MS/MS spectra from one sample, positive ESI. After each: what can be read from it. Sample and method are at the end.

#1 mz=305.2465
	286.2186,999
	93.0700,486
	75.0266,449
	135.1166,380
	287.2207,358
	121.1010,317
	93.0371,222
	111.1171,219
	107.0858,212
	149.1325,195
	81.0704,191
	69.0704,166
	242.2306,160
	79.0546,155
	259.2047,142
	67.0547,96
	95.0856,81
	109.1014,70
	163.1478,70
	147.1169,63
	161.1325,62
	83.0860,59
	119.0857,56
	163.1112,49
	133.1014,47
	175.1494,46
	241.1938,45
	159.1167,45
Tentative composition C20H33O2+. Confidence 0.83. RT 718 s.
Peaks: m/z 67.0547 C5H7+; m/z 69.0704 C5H9+; m/z 79.0546 C6H7+; m/z 81.0704 C6H9+; m/z 83.0860 C6H11+; m/z 93.0700 C7H9+; m/z 95.0856 C7H11+; m/z 107.0858 C8H11+; m/z 109.1014 C8H13+; m/z 111.1171 C8H15+; m/z 119.0857 C9H11+; m/z 121.1010 C9H13+; m/z 133.1014 C10H13+; m/z 135.1166 C10H15+; m/z 147.1169 C11H15+; m/z 149.1325 C11H17+; m/z 159.1167 C12H15+; m/z 161.1325 C12H17+; m/z 163.1112 C11H15O+; m/z 163.1478 C12H19+; m/z 241.1938 C18H25+ loss of C2H8O2; m/z 259.2047 C18H27O+ loss of C2H6O

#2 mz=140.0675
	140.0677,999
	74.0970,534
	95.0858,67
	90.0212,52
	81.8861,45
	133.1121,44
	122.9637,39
Fragments with one fitting formula: 95.0858 C7H11+. RT 830 s.

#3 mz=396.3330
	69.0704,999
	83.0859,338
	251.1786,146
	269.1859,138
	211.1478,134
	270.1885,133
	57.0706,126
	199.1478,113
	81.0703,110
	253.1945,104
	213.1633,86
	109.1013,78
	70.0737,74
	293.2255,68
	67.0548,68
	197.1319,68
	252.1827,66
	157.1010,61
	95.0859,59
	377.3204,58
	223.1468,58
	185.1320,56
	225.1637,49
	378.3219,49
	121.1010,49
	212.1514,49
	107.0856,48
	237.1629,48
Fragments with one fitting formula: 157.1010 C12H13+, 109.1013 C8H13+, 95.0859 C7H11+, 83.0859 C6H11+, 81.0703 C6H9+, 69.0704 C5H9+, 67.0548 C5H7+, 57.0706 C4H9+. RT 676 s.

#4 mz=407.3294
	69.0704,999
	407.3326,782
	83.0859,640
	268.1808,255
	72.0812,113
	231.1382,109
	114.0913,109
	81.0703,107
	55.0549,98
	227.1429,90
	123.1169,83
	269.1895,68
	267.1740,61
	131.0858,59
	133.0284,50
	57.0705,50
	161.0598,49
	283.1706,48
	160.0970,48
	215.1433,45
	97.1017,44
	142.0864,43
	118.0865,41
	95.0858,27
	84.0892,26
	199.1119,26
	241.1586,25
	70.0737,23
Tentative composition C29H43O+. Confidence 0.63. RT 726 s.
Peaks: m/z 55.0549 C4H7+; m/z 57.0705 C4H9+; m/z 69.0704 C5H9+; m/z 81.0703 C6H9+; m/z 83.0859 C6H11+; m/z 97.1017 C7H13+; m/z 123.1169 C9H15+; m/z 131.0858 C10H11+; m/z 215.1433 C15H19O+; m/z 227.1429 C16H19O+; m/z 267.1740 C19H23O+; m/z 268.1808 C19H24O+•; m/z 269.1895 C19H25O+; m/z 407.3326 C29H43O+ precursor

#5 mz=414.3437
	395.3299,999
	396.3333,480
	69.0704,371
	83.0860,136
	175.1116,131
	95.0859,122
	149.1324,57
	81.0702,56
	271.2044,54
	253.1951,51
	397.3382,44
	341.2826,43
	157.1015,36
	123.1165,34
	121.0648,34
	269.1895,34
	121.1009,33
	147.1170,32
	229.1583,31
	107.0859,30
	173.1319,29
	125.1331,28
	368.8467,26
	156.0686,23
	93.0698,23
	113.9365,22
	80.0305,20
Fragments with one fitting formula: 149.1324 C11H17+, 95.0859 C7H11+, 83.0860 C6H11+, 81.0702 C6H9+, 69.0704 C5H9+. RT 729 s.

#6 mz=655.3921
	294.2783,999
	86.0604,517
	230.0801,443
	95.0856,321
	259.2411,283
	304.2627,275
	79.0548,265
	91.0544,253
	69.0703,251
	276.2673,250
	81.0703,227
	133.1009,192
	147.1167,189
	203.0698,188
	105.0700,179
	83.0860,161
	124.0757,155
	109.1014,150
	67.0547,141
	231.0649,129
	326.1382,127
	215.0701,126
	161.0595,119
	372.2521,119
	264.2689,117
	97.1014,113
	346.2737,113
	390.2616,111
Fragments with one fitting formula: 147.1167 C11H15+, 133.1009 C10H13+, 124.0757 C7H10NO+, 109.1014 C8H13+, 105.0700 C8H9+, 97.1014 C7H13+, 95.0856 C7H11+, 91.0544 C7H7+, 86.0604 C4H8NO+, 83.0860 C6H11+, 81.0703 C6H9+, 79.0548 C6H7+, 69.0703 C5H9+, 67.0547 C5H7+. Commonly read as 91.0544 (benzyl or tropylium), though other structures fit. RT 635 s.

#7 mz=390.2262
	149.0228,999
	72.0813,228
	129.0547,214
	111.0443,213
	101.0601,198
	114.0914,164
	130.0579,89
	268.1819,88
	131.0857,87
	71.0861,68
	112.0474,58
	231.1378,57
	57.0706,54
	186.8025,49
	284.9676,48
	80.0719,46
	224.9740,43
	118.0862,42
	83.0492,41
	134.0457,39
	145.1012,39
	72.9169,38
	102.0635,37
Tentative composition C22H32NO5+. Confidence 0.83. RT 755 s.
Peaks: m/z 57.0706 C4H9+; m/z 71.0861 C5H11+; m/z 72.0813 C4H10N+; m/z 83.0492 C5H7O+; m/z 101.0601 C5H9O2+; m/z 111.0443 C6H7O2+; m/z 114.0914 C6H12NO+; m/z 118.0862 C5H12NO2+; m/z 129.0547 C6H9O3+; m/z 131.0857 C10H11+; m/z 149.0228 C8H5O3+; m/z 231.1378 C15H19O2+

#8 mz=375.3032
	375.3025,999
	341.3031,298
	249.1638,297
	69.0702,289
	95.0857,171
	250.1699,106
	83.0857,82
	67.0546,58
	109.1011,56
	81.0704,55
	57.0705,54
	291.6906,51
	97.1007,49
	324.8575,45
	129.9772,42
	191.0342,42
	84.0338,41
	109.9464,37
Composition C28H39+; not identified further. Confidence 0.95. RT 723 s.
Peaks: m/z 57.0705 C4H9+; m/z 67.0546 C5H7+; m/z 69.0702 C5H9+; m/z 81.0704 C6H9+; m/z 83.0857 C6H11+; m/z 95.0857 C7H11+; m/z 97.1007 C7H13+; m/z 109.1011 C8H13+; m/z 249.1638 C19H21+; m/z 375.3025 C28H39+ precursor

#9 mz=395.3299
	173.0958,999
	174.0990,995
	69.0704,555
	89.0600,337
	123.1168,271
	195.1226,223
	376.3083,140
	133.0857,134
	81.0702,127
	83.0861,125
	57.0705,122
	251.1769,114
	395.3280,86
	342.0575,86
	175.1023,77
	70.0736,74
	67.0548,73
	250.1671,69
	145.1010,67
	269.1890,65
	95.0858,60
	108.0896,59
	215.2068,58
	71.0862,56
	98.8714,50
Fragments with one fitting formula: 145.1010 C11H13+, 123.1168 C9H15+, 95.0858 C7H11+, 89.0600 C4H9O2+, 83.0861 C6H11+, 81.0702 C6H9+, 71.0862 C5H11+, 69.0704 C5H9+, 67.0548 C5H7+, 57.0705 C4H9+. Commonly read as 89.0600 (polyethylene glycol unit), though other structures fit. RT 625 s.

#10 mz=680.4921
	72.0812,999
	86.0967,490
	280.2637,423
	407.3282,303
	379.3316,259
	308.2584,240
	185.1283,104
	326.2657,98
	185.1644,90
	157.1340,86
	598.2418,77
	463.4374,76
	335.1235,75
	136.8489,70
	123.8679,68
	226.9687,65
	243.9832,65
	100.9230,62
Tentative composition C33H71NNaO11+. This ion alone may not settle the call. Confidence 0.71. RT 626 s.
Peaks: m/z 72.0812 C4H10N+; m/z 86.0967 C5H12N+; m/z 280.2637 C18H34NO+; m/z 308.2584 C19H34NO2+; m/z 326.2657 C17H37NNaO3+

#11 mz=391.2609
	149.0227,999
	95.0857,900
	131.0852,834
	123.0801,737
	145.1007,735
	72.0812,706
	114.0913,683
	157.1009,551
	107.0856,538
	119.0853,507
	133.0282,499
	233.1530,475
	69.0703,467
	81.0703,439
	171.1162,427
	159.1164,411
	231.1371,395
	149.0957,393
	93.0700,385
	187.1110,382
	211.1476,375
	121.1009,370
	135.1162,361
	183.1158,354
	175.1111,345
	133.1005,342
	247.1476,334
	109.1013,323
Fragments with one fitting formula: 171.1162 C13H15+, 159.1164 C12H15+, 157.1009 C12H13+, 145.1007 C11H13+, 135.1162 C10H15+, 133.1005 C10H13+, 131.0852 C10H11+, 121.1009 C9H13+, 119.0853 C9H11+, 114.0913 C6H12NO+, 109.1013 C8H13+, 107.0856 C8H11+, 95.0857 C7H11+, 93.0700 C7H9+, 81.0703 C6H9+, 72.0812 C4H10N+, 69.0703 C5H9+. Candidate ion formulas, none certain: C19H39N2O4S+, score 0.25. RT 625 s.

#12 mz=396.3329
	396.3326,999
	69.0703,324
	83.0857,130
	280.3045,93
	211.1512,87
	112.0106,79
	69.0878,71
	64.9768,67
Tentative composition C28H43O+. What was isolated is the M+1 isotope of that ion. Confidence 0.64. RT 721 s.

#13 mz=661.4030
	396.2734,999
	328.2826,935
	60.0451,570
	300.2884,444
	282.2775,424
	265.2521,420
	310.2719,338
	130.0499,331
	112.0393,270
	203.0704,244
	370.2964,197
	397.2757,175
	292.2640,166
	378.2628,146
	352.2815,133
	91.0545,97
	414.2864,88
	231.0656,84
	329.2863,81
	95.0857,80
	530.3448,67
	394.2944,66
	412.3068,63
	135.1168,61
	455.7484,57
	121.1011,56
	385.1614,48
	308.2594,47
Fragments with one fitting formula: 135.1168 C10H15+, 130.0499 C5H8NO3+, 121.1011 C9H13+, 112.0393 C5H6NO2+, 95.0857 C7H11+, 91.0545 C7H7+, 60.0451 C2H6NO+. RT 617 s.

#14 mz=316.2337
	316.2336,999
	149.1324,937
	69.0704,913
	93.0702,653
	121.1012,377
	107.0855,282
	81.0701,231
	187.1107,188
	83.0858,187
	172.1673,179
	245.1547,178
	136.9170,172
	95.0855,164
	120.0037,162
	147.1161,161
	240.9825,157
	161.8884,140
Fragments with one fitting formula: 147.1161 C11H15+, 107.0855 C8H11+, 95.0855 C7H11+, 93.0702 C7H9+, 83.0858 C6H11+, 81.0701 C6H9+, 69.0704 C5H9+. RT 693 s.

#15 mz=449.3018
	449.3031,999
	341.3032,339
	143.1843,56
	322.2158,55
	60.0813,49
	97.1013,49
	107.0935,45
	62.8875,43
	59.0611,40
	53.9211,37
Composition C28H42NaO3+; not identified further. This ion alone may not settle the call. RT 698 s.

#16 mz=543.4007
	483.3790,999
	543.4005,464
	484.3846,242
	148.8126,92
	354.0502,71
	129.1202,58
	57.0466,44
Tentative composition C32H56NaO5+. This scan alone may not settle the call. Confidence 0.81. RT 671 s.
Peaks: m/z 483.3790 C30H52NaO3+ loss of C2H4O2; m/z 543.4005 C32H56NaO5+ precursor

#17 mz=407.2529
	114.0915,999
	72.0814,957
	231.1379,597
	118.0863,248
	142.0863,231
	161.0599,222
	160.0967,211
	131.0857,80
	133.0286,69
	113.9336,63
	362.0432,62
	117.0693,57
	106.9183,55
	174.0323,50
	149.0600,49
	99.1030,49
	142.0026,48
[M+NH4]+ of C22H31NO5; best candidate, uncertain: Purpuride D, CC(=O)NC(C(=O)OC1CCC(C)(C)C2C=CC3=C(COC3=O)C12C)C(C)C. Confidence 0.53. RT 830 s.
Chance of each structure for C22H31NO5 [M+NH4]+: 0.53 Purpuride D, CC(=O)NC(C(=O)OC1CCC(C)(C)C2C=CC3=C(COC3=O)C12C)C(C)C; 0.47 something else
Peaks: m/z 72.0814 C4H10N+; m/z 114.0915 C6H12NO+; m/z 117.0693 C9H9+; m/z 118.0863 C5H12NO2+; m/z 131.0857 C10H11+; m/z 133.0286 C8H5O2+; m/z 142.0863 C7H12NO2+; m/z 149.0600 C9H9O2+; m/z 160.0967 C7H14NO3+; m/z 161.0599 C10H9O2+; m/z 231.1379 C15H19O2+

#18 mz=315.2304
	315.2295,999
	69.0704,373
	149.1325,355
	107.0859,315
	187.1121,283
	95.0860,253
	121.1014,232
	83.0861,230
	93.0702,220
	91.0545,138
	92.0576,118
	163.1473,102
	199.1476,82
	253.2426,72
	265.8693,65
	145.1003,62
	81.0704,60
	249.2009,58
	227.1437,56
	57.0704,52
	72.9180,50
Candidate ion formulas, none certain: C21H31O2+, score 0.82. Under C21H31O2+: fragment formulas: 227.1437 C16H19O+, 199.1476 C15H19+, 187.1121 C13H15O+, 163.1473 C12H19+, 149.1325 C11H17+, 145.1003 C11H13+, 121.1014 C9H13+, 107.0859 C8H11+, 95.0860 C7H11+, 93.0702 C7H9+, 91.0545 C7H7+, 83.0861 C6H11+, 81.0704 C6H9+, 69.0704 C5H9+, 57.0704 C4H9+. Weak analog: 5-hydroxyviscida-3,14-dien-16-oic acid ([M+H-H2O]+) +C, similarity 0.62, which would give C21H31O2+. RT 667 s.

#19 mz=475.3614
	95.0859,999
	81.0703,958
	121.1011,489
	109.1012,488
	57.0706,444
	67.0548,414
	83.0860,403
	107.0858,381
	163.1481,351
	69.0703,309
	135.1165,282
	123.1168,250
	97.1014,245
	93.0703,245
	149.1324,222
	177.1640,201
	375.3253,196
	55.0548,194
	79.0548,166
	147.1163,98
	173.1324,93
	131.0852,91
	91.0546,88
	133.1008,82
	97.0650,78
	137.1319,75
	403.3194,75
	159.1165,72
Candidate ion formulas, none certain: C26H51O7+, score 0.83. Top candidate: [M+H]+ of C26H50O7. Under C26H51O7+: fragment formulas: 403.3194 C26H43O3+, 375.3253 C25H43O2+, 177.1640 C13H21+, 173.1324 C13H17+, 163.1481 C12H19+, 159.1165 C12H15+, 149.1324 C11H17+, 147.1163 C11H15+, 137.1319 C10H17+, 135.1165 C10H15+, 133.1008 C10H13+, 131.0852 C10H11+, 123.1168 C9H15+, 121.1011 C9H13+, 109.1012 C8H13+, 107.0858 C8H11+, 97.1014 C7H13+, 97.0650 C6H9O+, 95.0859 C7H11+, 93.0703 C7H9+, 91.0546 C7H7+, 83.0860 C6H11+, 81.0703 C6H9+, 79.0548 C6H7+, 69.0703 C5H9+, 67.0548 C5H7+, 57.0706 C4H9+, 55.0548 C4H7+. RT 641 s.

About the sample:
Organisms in the study include: Bacteria, Fungi
MS platform: Q Exactive Plus
Material: building material coupon swab
Setting: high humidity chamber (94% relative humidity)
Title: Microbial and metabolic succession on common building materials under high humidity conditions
Tags: metabolomics, built environment
Accession: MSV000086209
